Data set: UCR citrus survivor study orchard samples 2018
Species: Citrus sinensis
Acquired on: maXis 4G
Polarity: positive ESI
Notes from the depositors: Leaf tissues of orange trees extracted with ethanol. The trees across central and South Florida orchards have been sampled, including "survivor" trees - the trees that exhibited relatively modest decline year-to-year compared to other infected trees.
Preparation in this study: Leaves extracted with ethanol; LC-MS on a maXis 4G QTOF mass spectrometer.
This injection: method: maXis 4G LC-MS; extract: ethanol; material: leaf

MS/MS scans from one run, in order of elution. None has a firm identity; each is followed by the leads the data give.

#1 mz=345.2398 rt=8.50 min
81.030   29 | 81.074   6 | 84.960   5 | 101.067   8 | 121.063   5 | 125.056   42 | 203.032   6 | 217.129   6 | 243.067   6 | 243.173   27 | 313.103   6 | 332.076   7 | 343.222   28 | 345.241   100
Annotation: Ion formula probably C20H34NaO3+. Estimated probability 0.73.

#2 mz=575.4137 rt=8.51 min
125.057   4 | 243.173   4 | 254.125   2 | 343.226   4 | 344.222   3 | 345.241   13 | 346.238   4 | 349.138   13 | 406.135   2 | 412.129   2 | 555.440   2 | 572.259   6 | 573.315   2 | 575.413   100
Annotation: No annotation.

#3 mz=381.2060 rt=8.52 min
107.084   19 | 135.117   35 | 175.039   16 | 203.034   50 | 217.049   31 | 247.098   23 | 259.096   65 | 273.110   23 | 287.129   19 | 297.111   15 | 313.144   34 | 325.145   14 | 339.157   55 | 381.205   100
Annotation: Precursor loses C3H6 to 339.157, C5H8 to 313.144. Ion C24H29O4+, likely [M+H]+ of C24H28O4; structure open. Estimated probability 0.76.
Chance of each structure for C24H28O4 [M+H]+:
  Kinocoumarin, C=CC(C)(C)C1=Cc2c(c(C(C)(C)C=C)c3oc(=O)ccc3c2O)OC1(C)C: 8%
  Clausarin, C=CC(C)(C)c1cc2c(O)c3c(c(C(C)(C)C=C)c2oc1=O)OC(C)(C)C=C3: 6%
  none of these: 86%
